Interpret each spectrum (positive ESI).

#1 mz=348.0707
Large (> 33 %) | 136.0618 [C5H6N5+ protonated adenine]
Small (≤ 8 %) | 83.0492 86.0603 86.0965 97.0285 [C5H5O2+] 102.0549 110.0599 128.0708 134.0599 304.1627 316.1534 330.1367 330.1712 348.0688 [precursor]
Which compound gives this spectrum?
Likely adenosine 5'-monophosphate, Nc1ncnc2c1ncn2C1OC(COP(=O)(O)O)C(O)C1O (C10H14N5O7P, [M+H]+). Confidence 0.77. Retention time: 0.7 min.
Ranked candidates for C10H14N5O7P [M+H]+: adenosine 5'-monophosphate, Nc1ncnc2c1ncn2C1OC(COP(=O)(O)O)C(O)C1O: 0.77 | 2'-Adenylic acid, Nc1ncnc2c1ncn2C1OC(CO)C(O)C1OP(=O)(O)O: 0.05 | 3'-AMP, Nc1ncnc2c1ncn2C1OC(CO)C(OP(=O)(O)O)C1O: 0.04 | 7-(5-O-phosphono-ribofuranosyl)-7H-purin-2-amine, N=c1nc2ncn(C3OC(COP(=O)(O)O)C(O)C3O)c2c[nH]1: 0.03 | none of these: 0.11

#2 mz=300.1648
Large (> 33 %) | 85.0285 [C4H5O2+] 97.0285 [C5H5O2+] 115.0390 [C5H7O3+] 127.0388 [C6H7O3+] 133.0493 [C5H9O4+] 211.0602 229.0703
Medium (8–33 %) | 93.0548 [C3H9O3+] 103.0389 [C4H7O3+] 126.0548 136.0621 169.0495 [C8H9O4+] 184.0732 [C9H12O4+•] 265.0914
What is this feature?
Best ion formula, uncertain: C11H26NO8+. Confidence 0.56. Retention time: 0.7 min.

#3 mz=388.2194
Large (> 33 %) | 84.0445 [C4H6NO+] 86.0965 [C5H12N+] 128.0816 [C5H10N3O+] 129.0657 [C5H9N2O2+] 132.1020 [C6H14NO2+] 211.1194 [C9H15N4O2+] 239.1137 [C10H15N4O3+] 240.0978 [C10H14N3O4+] 370.2087 [C16H28N5O5+ (H2O lost)]
Medium (8–33 %) | 83.0604 [C4H7N2+] 212.1033 [C9H14N3O3+] 243.1343 [C11H19N2O4+] 257.1251 [C10H17N4O4+] 353.0835
Identity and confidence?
Tentatively Gln-Gln-Ile, CCC(C)C(NC(=O)C(CCC(N)=O)NC(=O)C(N)CCC(N)=O)C(=O)O or a related isomer (C16H29N5O6, [M+H]+). Confidence 0.50. Retention time: 2.2 min.
Ranked candidates for C16H29N5O6 [M+H]+: Gln-Gln-Leu, CC(C)CC(NC(=O)C(CCC(N)=O)NC(=O)C(N)CCC(N)=O)C(=O)O: 0.28 | Gln-Gln-Ile, CCC(C)C(NC(=O)C(CCC(N)=O)NC(=O)C(N)CCC(N)=O)C(=O)O: 0.15 | none of these: 0.57

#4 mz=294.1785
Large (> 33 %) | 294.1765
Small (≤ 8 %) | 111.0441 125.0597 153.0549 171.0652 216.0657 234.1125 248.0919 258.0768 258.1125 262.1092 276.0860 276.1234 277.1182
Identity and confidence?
Fragments with one fitting formula: 125.0597 C7H9O2+, 111.0441 C6H7O2+. No formula scored well. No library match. Retention time: 3.1 min.

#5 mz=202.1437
Large (> 33 %) | 81.0700 [C6H9+] 93.0699 [C7H9+] 121.1011 [C9H13+ (CH7NO3 lost)] 123.1168 [C9H15+ (CH5NO3 lost)] 148.1120 [C10H14N+ (3 H2O lost)] 149.0961 [C10H13O+ (2 H2O + NH3 lost)] 166.1226 [C10H16NO+ (2 H2O lost)] 167.1067 [C10H15O2+ (H2O + NH3 lost)] 174.0914 184.1333 [C10H18NO2+ (H2O lost)] 202.1432 [precursor]
Medium (8–33 %) | 95.0854 [C7H11+] 131.0856 [C10H11+ (H9NO3 lost)] 137.0960 [C9H13O+ (CH7NO2 lost)]
What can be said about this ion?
C10H20NO3+; most likely C10H19NO3 as [M+H]+. No structure assigned. Confidence 0.92. Retention time: 3.2 min.

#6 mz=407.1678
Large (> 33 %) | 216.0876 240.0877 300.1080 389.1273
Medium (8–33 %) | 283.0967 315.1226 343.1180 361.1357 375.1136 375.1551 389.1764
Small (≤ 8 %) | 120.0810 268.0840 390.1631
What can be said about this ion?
Fragments with one fitting formula: 120.0810 C8H10N+. No formula scored well. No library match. Retention time: 3.5 min.

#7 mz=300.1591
Large (> 33 %) | 300.1584 [precursor]
Medium (8–33 %) | 83.0856 [C6H11+] 96.0807 [C6H10N+] 128.1069 [C7H14NO+] 217.0859 [C13H13O3+ (C5H9N lost)] 255.1701
Small (≤ 8 %) | 84.0808 [C5H10N+] 100.1121 [C6H14N+] 145.1335 227.1753 254.1176 [C16H16NO2+ (C2H6O lost)] 265.1064 272.1642 [C17H22NO2+ (CO lost)] 283.1169
Identity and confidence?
Best ion formula, uncertain: C18H22NO3+. This scan alone may not settle the call. Confidence 0.76. Retention time: 3.8 min.

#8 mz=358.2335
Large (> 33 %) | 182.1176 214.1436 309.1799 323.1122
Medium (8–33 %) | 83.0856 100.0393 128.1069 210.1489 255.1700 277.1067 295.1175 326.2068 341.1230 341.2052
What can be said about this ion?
Losses from the precursor: CH4O to 326.2068. Fragments with one fitting formula: 128.1069 C7H14NO+, 100.0393 C4H6NO2+, 83.0856 C6H11+. No formula scored well. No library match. Retention time: 4.0 min.

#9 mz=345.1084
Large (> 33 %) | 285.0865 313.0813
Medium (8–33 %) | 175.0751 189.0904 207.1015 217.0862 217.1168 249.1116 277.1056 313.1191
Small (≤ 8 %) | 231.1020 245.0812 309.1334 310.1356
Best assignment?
Losses from the precursor: CH4O to 313.0813, C2H4O2 to 285.0865. Tentative formulas, best first: C17H17N2O6+ (score 0.60, explains 72%). Top candidate: [M+H]+ of C17H16N2O6. If C17H17N2O6+: peaks explained: 313.0813 C16H13N2O5+, 285.0865 C15H13N2O4+, 249.1116 C14H17O4+, 245.0812 C14H13O4+, 231.1020 C14H15O3+, 217.0862 C13H13O3+, 189.0904 C12H13O2+, 175.0751 C11H11O2+. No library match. Retention time: 4.8 min.

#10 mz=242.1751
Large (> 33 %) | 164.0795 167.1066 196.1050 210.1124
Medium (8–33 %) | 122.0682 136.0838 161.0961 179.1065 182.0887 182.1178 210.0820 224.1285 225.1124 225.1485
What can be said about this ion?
Best ion formula, uncertain: C13H24NO3+. Retention time: 5.0 min.

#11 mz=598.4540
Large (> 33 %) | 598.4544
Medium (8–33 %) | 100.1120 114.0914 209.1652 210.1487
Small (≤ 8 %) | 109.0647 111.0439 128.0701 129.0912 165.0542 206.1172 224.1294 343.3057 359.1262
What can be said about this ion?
Fragments with one fitting formula: 129.0912 C7H13O2+, 114.0914 C6H12NO+, 111.0439 C6H7O2+, 109.0647 C7H9O+, 100.1120 C6H14N+. No formula scored well. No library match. Retention time: 5.1 min.

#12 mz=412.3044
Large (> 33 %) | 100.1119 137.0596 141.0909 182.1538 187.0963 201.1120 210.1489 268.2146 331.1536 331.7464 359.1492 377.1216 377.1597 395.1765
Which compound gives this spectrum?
Fragments with one fitting formula: 141.0909 C8H13O2+, 100.1119 C6H14N+. No formula scored well. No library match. Retention time: 5.1 min.

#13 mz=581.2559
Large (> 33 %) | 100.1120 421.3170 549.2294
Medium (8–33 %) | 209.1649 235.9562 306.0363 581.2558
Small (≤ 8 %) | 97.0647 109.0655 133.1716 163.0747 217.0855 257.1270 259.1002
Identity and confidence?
Losses from the precursor: CH4O to 549.2294. Fragments with one fitting formula: 100.1120 C6H14N+. Tentative formulas, best first: C27H42N4O6PS+ (score 0.30, explains 91%). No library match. Retention time: 5.5 min.

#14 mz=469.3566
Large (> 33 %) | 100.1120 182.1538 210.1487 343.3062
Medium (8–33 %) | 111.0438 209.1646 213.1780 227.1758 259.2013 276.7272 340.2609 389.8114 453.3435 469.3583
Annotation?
Fragments with one fitting formula: 111.0438 C6H7O2+, 100.1120 C6H14N+. No formula scored well. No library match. Retention time: 5.7 min.

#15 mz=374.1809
Large (> 33 %) | 215.0703 229.0860 [C14H13O3+] 257.0806 [C15H13O4+] 261.1118 [C15H17O4+] 271.0963 [C16H15O4+] 289.1068 [C16H17O5+ (CH11NO3 lost)] 307.1170 [C16H19O6+ (CH9NO2 lost)]
Medium (8–33 %) | 187.0754 [C12H11O2+] 201.0908 [C13H13O2+] 247.0965 [C14H15O4+] 275.0911 [C15H15O5+ (C2H13NO3 lost)] 314.0203 321.1331 [C17H21O6+ (2 H2O + NH3 lost)] 339.1439 [C17H23O7+ (H2O + NH3 lost)]
Identity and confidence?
Best ion formula, uncertain: C17H28NO8+. Confidence 0.87. Retention time: 5.8 min.

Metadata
Source given for the study: environmental samples
Instrument: Q Exactive
This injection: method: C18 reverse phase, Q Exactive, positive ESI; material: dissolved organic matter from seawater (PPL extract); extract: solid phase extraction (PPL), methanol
Study: Lab ETNP 2017 and 2018
Accession: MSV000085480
